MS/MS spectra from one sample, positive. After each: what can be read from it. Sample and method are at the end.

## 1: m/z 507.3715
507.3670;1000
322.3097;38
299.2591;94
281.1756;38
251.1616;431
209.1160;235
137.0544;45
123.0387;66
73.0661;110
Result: Tentative composition C28H52NaO6+. A better scan would help confirm this. Eluted at 4.7 min.
Annotated peaks: 209.1160 C12H17O3+ | 251.1616 C13H24NaO3+ | 281.1756 C16H25O4+ | 299.2591 C18H35O3+ | 507.3670 precursor

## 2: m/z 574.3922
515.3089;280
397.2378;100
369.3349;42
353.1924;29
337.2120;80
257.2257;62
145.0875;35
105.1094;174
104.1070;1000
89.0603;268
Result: A weak lead: LPC 20:0, C28H58NO7P, [M+Na]+. A better scan would help confirm this. Eluted at 4.8 min.
Annotated peaks: 104.1070 C5H14NO+ | 257.2257 C19H29+ | 337.2120 C16H34O5P+ | 369.3349 C23H45O3+ | 515.3089 C25H49NaO7P+ (loss of C3H9N)

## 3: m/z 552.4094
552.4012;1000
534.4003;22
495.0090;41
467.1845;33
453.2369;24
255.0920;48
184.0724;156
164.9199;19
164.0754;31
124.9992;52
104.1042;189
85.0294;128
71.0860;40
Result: Likely formula C28H58NO7P ([M+H]+, ion C28H59NO7P+). Eluted at 4.8 min.

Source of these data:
MS platform: 6560 Q-TOF LC/MS
Study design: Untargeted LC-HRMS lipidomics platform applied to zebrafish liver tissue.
Run type: pooled QC
Data set: Lipidomics of zebrafish liver tissues
Accession: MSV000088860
